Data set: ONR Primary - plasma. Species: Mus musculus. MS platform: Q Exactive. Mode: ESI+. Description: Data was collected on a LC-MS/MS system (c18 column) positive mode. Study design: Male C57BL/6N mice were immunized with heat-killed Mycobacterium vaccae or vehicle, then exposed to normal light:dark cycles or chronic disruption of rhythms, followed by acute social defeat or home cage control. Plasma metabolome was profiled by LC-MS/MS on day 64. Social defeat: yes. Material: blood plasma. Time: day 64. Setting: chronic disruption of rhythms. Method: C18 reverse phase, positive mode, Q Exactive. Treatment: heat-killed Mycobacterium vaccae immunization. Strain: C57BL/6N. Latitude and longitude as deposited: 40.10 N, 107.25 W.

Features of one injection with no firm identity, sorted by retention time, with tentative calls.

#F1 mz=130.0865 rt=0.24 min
130.086  33 = precursor
102.055  2
85.084  3
85.029  4
84.081  100 = C5H10N+ loss of CH2O2
84.045  50 = C4H6NO+ loss of C2H6O
74.097  15 = C4H12N+ loss of C2O2
71.049  4 = C4H7O+ loss of C2H5NO
70.066  5 = C4H8N+ loss of C2H4O2
60.056  2
56.050  2
Result: [M+H]+ of C6H11NO2; best candidate, uncertain: Pipecolic acid, O=C(O)C1CCCCN1. (p = 0.69).
Ranked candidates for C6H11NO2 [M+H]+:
69% Pipecolic acid, O=C(O)C1CCCCN1
31% none of these

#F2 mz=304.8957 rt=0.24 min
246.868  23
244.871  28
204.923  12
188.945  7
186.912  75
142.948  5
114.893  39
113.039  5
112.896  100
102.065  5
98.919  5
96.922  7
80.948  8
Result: Reads as inorganic or metal-containing ion. (p = 0.80)

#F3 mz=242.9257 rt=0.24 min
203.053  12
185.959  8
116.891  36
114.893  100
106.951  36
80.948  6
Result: Reads as inorganic or metal-containing ion. (p = 0.80)

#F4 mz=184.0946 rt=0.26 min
184.094  22 = precursor
125.021  100 = C4H6NaO3+ loss of C3H9N
Result: Tentatively Carnitine, C[N+](C)(C)CC(O)CC(=O)O or a related isomer (C7H15NO3, [M+Na]+). (p = 0.51).
Ranked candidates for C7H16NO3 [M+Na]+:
30% Carnitine, C[N+](C)(C)CC(O)CC(=O)O
70% none of these

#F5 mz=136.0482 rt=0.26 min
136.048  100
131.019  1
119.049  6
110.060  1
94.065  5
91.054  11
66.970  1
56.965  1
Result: Tentative composition C4H7N3NaO+. Another ion of the same compound would help confirm this.

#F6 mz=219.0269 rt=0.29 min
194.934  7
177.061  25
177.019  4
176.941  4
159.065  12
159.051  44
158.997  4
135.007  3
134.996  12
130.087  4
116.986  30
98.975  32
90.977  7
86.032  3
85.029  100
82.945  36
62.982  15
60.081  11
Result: Fragments with one fitting formula: 85.029 C4H5O2+. Commonly read as 85.029 (the acylcarnitine marker), though other structures fit.

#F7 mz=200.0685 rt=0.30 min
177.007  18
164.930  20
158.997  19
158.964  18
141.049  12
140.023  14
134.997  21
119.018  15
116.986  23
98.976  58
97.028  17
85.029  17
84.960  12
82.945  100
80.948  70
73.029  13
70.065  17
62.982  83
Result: Composition C7H15KNO3+; not identified further. Another ion of the same compound would help confirm this.

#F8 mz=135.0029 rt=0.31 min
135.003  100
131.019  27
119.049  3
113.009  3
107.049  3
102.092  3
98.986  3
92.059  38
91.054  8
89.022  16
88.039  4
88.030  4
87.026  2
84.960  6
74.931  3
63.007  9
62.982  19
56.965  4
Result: Not annotated.
